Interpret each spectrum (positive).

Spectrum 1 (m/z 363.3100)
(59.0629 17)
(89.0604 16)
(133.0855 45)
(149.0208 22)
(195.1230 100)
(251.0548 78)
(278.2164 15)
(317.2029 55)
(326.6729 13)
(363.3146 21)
[M+H]+ of C20H42O5; a weak lead is 3,6,9,12-Tetraoxatetracosan-1-ol, CCCCCCCCCCCCOCCOCCOCCOCCO or something close to it. It comes off at 1.7 min.

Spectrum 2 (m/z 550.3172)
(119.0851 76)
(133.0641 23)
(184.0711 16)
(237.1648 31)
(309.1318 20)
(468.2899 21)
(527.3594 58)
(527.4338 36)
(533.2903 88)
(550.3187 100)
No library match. Formula: undetermined. Losses from the precursor: NH3 to 533.2903. Small ions: 119.0851 C9H11+. It comes off at 1.7 min.

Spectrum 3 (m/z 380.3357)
(89.0597 12)
(102.1269 7)
(133.0851 25)
(151.0957 4)
(177.1101 6)
(195.1226 100) [C8H19O5+ (loss of C12H27N)]
(363.3104 42) [C20H43O5+ (loss of NH3)]
(380.3370 20) [C20H46NO5+ precursor]
[M+NH4]+ of C20H42O5; probably 3,6,9,12-Tetraoxatetracosan-1-ol, CCCCCCCCCCCCOCCOCCOCCOCCO or a near isomer. Likely class: Organooxygen compounds. It comes off at 1.8 min.
Chance of each structure for C20H42O5 [M+NH4]+: 3,6,9,12-Tetraoxatetracosan-1-ol, CCCCCCCCCCCCOCCOCCOCCOCCO 79%; 2-[2-[2-[2-(3-methylundecoxy)ethoxy]ethoxy]ethoxy]ethanol, CCCCCCCCC(C)CCOCCOCCOCCOCCO 4%; not listed 17%

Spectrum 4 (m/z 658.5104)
(89.0601 1) [C4H9O2+]
(133.0853 6) [C6H13O3+]
(177.1114 4) [C8H17O4+]
(221.1388 1) [C10H21O5+]
(415.2533 3) [C18H39O10+]
(416.2580 2)
(459.2814 22) [C20H43O11+ (loss of C13H29N)]
(615.4842 19)
(641.4836 3) [C33H69O11+ (loss of NH3)]
(658.5130 100) [C33H72NO11+ precursor]
Ion formula probably C33H72NO11+. It comes off at 1.8 min.
Chance of each structure for C33H68O11 [M+NH4]+: CCCCCCCCCCCC(C)OCCOCCOCCOCCOCCOCCOCCOCCOCCOCCO 28%; C13-Alcohol-10-ethoxylate, CCCCCCCCCCCCCOCCOCCOCCOCCOCCOCCOCCOCCOCCOCCO 10%; not listed 62%

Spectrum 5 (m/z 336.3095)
(89.0598 14)
(133.0840 8)
(151.0957 100) [C6H15O4+ (loss of C12H27N)]
(319.2814 17)
(336.3100 10) [C18H42NO4+ precursor]
[M+NH4]+ of C18H38O4; probably Triethylene Glycol Monododecyl Ether, CCCCCCCCCCCCOCCOCCOCCO or a near isomer. Likely class: Organooxygen compounds. It comes off at 1.8 min.
Chance of each structure for C18H38O4 [M+NH4]+: Triethylene Glycol Monododecyl Ether, CCCCCCCCCCCCOCCOCCOCCO 80%; 2-[2-[2-(10-methylundecoxy)ethoxy]ethoxy]ethanol, CC(C)CCCCCCCCCOCCOCCOCCO 3%; not listed 17%

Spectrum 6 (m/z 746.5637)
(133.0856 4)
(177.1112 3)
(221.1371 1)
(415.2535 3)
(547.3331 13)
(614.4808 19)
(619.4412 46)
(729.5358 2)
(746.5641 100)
Ion formula probably C37H80NO13+. This spectrum alone may not be enough to confirm it. It comes off at 1.9 min.

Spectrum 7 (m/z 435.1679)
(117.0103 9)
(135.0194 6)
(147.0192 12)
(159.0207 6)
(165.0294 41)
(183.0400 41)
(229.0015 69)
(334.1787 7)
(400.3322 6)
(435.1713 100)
Likely formula C19H32O7P2 ([M+H]+, ion C19H33O7P2+). It comes off at 1.9 min.

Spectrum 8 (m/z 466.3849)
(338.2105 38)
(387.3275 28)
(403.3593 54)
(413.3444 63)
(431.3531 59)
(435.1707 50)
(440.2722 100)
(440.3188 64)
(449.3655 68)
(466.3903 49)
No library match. Formula: undetermined. It comes off at 1.9 min.

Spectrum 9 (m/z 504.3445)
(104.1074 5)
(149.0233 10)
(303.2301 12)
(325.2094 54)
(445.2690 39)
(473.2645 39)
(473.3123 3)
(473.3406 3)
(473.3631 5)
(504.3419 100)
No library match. Formula: undetermined. Losses from the precursor: C3H9N to 445.2690. Small ions: 104.1074 C5H14NO+. It comes off at 2.0 min.

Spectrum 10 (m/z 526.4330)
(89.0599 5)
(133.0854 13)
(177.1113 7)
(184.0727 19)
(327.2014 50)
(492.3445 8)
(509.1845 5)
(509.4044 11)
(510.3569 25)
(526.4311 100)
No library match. Formula: undetermined. Losses from the precursor: NH3 to 509.4044. Small ions: 89.0599 C4H9O2+. It comes off at 2.0 min.

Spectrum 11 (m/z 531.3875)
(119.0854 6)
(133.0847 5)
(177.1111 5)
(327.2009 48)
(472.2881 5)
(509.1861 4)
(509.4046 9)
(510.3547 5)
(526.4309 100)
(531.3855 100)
Ion formula probably C27H56NaO8+. This ion alone may not settle the call. It comes off at 2.0 min.

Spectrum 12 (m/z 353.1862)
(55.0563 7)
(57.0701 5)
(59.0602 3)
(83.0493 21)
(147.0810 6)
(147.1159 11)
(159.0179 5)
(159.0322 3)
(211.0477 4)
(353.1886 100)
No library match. Formula: undetermined. Small ions: 147.1159 C11H15+, 59.0602 C2H7N2+, 57.0701 C4H9+. It comes off at 2.0 min.

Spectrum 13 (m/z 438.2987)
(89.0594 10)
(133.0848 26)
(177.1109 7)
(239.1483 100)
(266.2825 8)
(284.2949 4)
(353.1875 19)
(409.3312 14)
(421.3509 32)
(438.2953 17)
Ion formula probably C21H45NO6P+. It comes off at 2.0 min.

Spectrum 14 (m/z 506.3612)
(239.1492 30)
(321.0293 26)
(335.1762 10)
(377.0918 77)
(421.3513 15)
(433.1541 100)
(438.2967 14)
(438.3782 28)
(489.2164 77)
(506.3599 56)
Ion formula probably C26H53NO6P+. Much of the strong signal is not assigned to this ion. It comes off at 2.0 min.

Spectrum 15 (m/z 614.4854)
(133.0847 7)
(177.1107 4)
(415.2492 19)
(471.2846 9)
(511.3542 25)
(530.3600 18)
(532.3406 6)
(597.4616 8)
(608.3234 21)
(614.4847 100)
Ion formula probably C31H68NO10+. It comes off at 2.0 min.

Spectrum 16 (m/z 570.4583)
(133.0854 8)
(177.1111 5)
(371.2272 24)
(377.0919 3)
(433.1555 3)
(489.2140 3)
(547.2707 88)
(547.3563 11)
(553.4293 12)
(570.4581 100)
Composition C29H64NO9+; not identified further. A better scan would help confirm this. It comes off at 2.1 min.

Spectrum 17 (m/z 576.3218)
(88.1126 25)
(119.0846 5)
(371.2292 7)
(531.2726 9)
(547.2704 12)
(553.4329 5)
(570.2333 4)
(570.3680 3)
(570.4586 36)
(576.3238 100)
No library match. Formula: undetermined. Small ions: 119.0846 C9H11+, 88.1126 C5H14N+. It comes off at 2.1 min.

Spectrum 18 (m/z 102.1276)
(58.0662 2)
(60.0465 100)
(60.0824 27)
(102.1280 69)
Ion formula probably C6H16N+. Much of the strong signal is not assigned to this ion. It comes off at 2.1 min.

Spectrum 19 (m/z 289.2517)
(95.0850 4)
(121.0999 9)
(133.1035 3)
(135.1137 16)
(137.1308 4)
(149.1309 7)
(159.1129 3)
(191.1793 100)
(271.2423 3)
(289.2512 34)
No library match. Formula candidates: C20H33O+, score 0.77. It comes off at 2.1 min.

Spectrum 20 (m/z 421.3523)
(133.0862 8)
(151.0931 3)
(177.1137 6)
(191.1772 4)
(195.1220 100) [C8H19O5+]
(289.2577 4)
(352.2385 3)
(377.3242 71) [C21H45O5+ (loss of C2H4O)]
(394.3549 40)
(421.3546 2) [C23H49O6+ precursor]
Likely formula C23H48O6 ([M+H]+, ion C23H49O6+). Likely class: Organooxygen compounds. It comes off at 2.1 min.
Chance of each structure for C23H48O6 [M+H]+: 2-[2-[2-[2-(2-tridecoxyethoxy)ethoxy]ethoxy]ethoxy]ethanol, CCCCCCCCCCCCCOCCOCCOCCOCCOCCO 50%; CC(C)CCCCCCCCCCOCCOCCOCCOCCOCCO 6%; not listed 44%

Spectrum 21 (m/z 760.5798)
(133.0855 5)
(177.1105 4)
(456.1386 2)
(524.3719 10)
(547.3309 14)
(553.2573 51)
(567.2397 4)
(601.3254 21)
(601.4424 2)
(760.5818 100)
Ion formula probably C38H82NO13+. This spectrum alone may not be enough to confirm it. It comes off at 2.1 min.

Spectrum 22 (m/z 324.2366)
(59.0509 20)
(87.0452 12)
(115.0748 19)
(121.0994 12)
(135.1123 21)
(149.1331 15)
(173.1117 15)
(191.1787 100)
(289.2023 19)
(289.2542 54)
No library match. Formula: undetermined. Small ions: 149.1331 C11H17+, 135.1123 C5H15N2O2+. It comes off at 2.1 min.

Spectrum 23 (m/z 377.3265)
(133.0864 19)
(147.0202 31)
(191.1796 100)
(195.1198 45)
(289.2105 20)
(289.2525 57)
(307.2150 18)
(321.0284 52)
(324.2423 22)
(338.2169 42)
Ion formula probably C21H45O5+. This ion alone may not settle the call. It comes off at 2.1 min.

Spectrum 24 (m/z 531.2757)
(119.0856 51) [C9H11+]
(133.0647 12) [C9H9O+]
(235.1472 3) [C18H19+]
(263.1277 6) [C15H19O4+]
(307.1174 5) [C16H19O6+]
(397.2007 9) [C24H29O5+ (loss of C9H10O)]
(399.3098 10)
(411.1808 8) [C24H27O6+ (loss of C9H12)]
(464.3138 5)
(531.2747 100) [C33H39O6+ precursor]
Ion formula probably C33H39O6+. This ion alone may not settle the call. It comes off at 2.1 min.

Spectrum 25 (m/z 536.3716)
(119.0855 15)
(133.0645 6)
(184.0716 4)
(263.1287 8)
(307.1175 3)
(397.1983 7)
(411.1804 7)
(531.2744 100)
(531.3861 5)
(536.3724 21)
Composition C27H55NO7P+; not identified further. Much of the strong signal is not assigned to this ion. It comes off at 2.1 min.

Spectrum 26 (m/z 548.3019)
(119.0851 40) [C9H11+]
(133.0645 14) [C9H9O+]
(235.1476 4) [C18H19+]
(263.1275 22) [C15H19O4+]
(307.1175 8) [C16H19O6+]
(397.2014 23) [C24H29O5+ (loss of C9H13NO)]
(411.1807 13) [C24H27O6+ (loss of C9H15N)]
(531.2735 100) [C33H39O6+ (loss of NH3)]
(546.3550 11)
(548.2977 31) [C33H42NO6+ precursor]
Likely formula C33H38O6 ([M+NH4]+, ion C33H42NO6+). It comes off at 2.1 min.

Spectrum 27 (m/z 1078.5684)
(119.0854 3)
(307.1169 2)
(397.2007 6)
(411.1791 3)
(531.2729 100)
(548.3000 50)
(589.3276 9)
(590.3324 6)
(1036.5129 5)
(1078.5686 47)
Ion formula probably C66H80NO12+. This ion alone may not settle the call. Much of the strong signal is not assigned to this ion. It comes off at 2.2 min.

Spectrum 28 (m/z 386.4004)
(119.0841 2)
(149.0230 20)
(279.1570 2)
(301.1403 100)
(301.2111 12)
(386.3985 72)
Ion formula probably C24H52NO2+. A better scan would help confirm this. Much of the strong signal is not assigned to this ion. It comes off at 2.2 min.

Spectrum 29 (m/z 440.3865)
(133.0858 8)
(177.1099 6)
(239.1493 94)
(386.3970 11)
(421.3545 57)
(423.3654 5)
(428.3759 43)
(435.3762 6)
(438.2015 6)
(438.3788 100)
Likely formula C23H48O6 ([M+NH4]+, ion C23H52NO6+). The selected precursor is its M+2 isotope peak. It comes off at 2.2 min.

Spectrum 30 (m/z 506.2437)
(147.0203 7) [C5H8O3P+]
(239.1493 7)
(321.0294 27) [C11H15O7P2+ (loss of C12H27N)]
(377.0924 81) [C15H23O7P2+ (loss of C8H19N)]
(421.3512 7)
(428.3745 5)
(433.1555 56) [C19H31O7P2+ (loss of C4H11N)]
(438.3810 11)
(489.2190 100) [C23H39O7P2+ (loss of NH3)]
(506.2442 25) [C23H42NO7P2+ precursor]
Likely formula C23H38O7P2 ([M+NH4]+, ion C23H42NO7P2+). It comes off at 2.2 min.
Chance of each structure for C23H38O7P2 [M+NH4]+: CC(C)(C)c1cc(C(C)(C)C)c(OP2OCC3(CO2)COP(=O)(O)OC3)c(C(C)(C)C)c1 (in silico) 18%; not listed 82%

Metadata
Run type: pooled QC
Method: QTOF positive mode
Dataset: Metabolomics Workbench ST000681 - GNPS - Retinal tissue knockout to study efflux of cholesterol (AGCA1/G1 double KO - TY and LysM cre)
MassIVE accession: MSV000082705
